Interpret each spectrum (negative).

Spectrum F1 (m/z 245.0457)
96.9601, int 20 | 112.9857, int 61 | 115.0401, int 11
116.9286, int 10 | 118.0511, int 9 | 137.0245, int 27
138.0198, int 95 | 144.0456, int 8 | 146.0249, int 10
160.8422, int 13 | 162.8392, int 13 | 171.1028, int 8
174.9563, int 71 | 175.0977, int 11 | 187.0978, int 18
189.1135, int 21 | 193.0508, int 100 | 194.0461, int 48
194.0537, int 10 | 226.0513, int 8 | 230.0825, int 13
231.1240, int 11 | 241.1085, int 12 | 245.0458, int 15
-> Low-mass fragments fit 118.0511 C4H8NO3-.

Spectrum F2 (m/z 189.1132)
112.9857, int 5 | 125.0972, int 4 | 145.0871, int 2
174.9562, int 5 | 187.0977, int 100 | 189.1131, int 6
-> C9H17O4-; most likely C9H18O4 as [M-H]-. No structure assigned.

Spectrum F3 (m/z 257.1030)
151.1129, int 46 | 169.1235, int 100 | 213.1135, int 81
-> C12H17O6-; most likely C12H18O6 as [M-H]-. No structure assigned. Confidence 0.99.
Peak formulas, by exact mass: 151.1129 = C10H15O- loss of C2H2O5; 169.1235 = C10H17O2- loss of C2O4; 213.1135 = C11H17O4- loss of CO2

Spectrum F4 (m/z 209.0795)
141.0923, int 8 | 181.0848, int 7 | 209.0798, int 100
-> Likely Azelaic acid, O=C(O)CCCCCCCC(=O)O (C9H16O4, [M+Na-2H]-). Class: Fatty Acyls. This ion alone may not settle the call. Confidence 0.82.
Peak formulas, by exact mass: 141.0923 = C8H13O2- from *CCCCCCCC(=O)O; 181.0848 = C8H14NaO3- loss of CO; 209.0798 = precursor

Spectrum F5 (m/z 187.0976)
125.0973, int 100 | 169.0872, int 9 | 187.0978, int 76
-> Likely Azelaic acid, O=C(O)CCCCCCCC(=O)O (C9H16O4, [M-H]-). Class: Fatty Acyls. Confidence 0.90.
Peak formulas, by exact mass: 125.0973 = C8H13O- loss of CH2O3; 169.0872 = C9H13O3- loss of H2O; 187.0978 = precursor
Candidates for C9H16O4 [M-H]-, with the chance of each: Azelaic acid, O=C(O)CCCCCCCC(=O)O 90%; none of these 10%

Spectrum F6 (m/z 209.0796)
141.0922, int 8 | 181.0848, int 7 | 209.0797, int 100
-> Likely Azelaic acid, O=C(O)CCCCCCCC(=O)O (C9H16O4, [M+Na-2H]-). Class: Fatty Acyls. This ion alone may not settle the call. Confidence 0.81.
Peak formulas, by exact mass: 141.0922 = C8H13O2- from *CCCCCCCC(=O)O; 181.0848 = C8H14NaO3- loss of CO; 209.0797 = precursor

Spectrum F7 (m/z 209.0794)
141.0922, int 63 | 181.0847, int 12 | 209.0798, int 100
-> Likely Azelaic acid, O=C(O)CCCCCCCC(=O)O (C9H16O4, [M+Na-2H]-). Class: Fatty Acyls. This ion alone may not settle the call. Confidence 0.82.
Peak formulas, by exact mass: 141.0922 = C8H13O2- from *CCCCCCCC(=O)O; 181.0847 = C8H14NaO3- loss of CO; 209.0798 = precursor

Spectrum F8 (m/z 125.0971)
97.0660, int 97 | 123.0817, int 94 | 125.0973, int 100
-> Composition C8H13O-; not identified further. Class: Organooxygen compounds. May be an in-source fragment. Confidence 1.00.
Peak formulas, by exact mass: 97.0660 = C6H9O- loss of C2H4; 125.0973 = precursor

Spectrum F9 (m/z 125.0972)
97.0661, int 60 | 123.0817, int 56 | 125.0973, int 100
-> Composition C8H13O-; not identified further. Class: Organooxygen compounds. May be an in-source fragment. Confidence 1.00.
Peak formulas, by exact mass: 97.0661 = C6H9O- loss of C2H4; 125.0973 = precursor

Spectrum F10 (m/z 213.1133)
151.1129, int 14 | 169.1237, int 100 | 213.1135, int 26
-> C11H17O4-; most likely C11H18O4 as [M-H]-. No structure assigned. Confidence 1.00.
Peak formulas, by exact mass: 151.1129 = C10H15O- loss of CH2O3; 169.1237 = C10H17O2- loss of CO2; 213.1135 = precursor

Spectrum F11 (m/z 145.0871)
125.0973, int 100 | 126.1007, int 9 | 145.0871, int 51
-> Tentative composition C7H13O3-. Much of the strong signal is not assigned to this ion.

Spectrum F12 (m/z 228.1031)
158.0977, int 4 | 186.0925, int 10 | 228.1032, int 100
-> C14H14NO2-; most likely C14H15NO2 as [M-H]-. No structure assigned. Confidence 0.99.
Peak formulas, by exact mass: 158.0977 = C11H12N- loss of C3H2O2; 186.0925 = C12H12NO- loss of C2H2O; 228.1032 = precursor

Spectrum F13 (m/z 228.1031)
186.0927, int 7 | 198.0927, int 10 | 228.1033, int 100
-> C14H14NO2-; most likely C14H15NO2 as [M-H]-. No structure assigned. Confidence 0.99.
Peak formulas, by exact mass: 186.0927 = C12H12NO- loss of C2H2O; 198.0927 = C13H12NO- loss of CH2O; 228.1033 = precursor

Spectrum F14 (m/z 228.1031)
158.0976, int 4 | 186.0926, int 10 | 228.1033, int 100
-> C14H14NO2-; most likely C14H15NO2 as [M-H]-. No structure assigned. Confidence 0.99.
Peak formulas, by exact mass: 158.0976 = C11H12N- loss of C3H2O2; 186.0926 = C12H12NO- loss of C2H2O; 228.1033 = precursor

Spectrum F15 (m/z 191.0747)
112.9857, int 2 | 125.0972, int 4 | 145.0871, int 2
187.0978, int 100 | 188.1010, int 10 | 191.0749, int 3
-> Composition C8H15O3S-; not identified further. A better scan would help confirm this. Much of the strong signal is not assigned to this ion.

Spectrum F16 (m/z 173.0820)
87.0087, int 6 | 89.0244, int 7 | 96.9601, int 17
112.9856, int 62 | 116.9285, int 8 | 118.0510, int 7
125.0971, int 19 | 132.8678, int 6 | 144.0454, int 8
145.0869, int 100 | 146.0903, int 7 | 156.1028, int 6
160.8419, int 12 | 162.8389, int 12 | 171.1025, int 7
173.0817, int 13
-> Precursor loses CO to 145.0869. Low-mass fragments fit 145.0869 C7H13O3-, 125.0971 C8H13O-, 118.0510 C4H8NO3-, 89.0244 C3H5O3-, 87.0087 C3H3O3-.
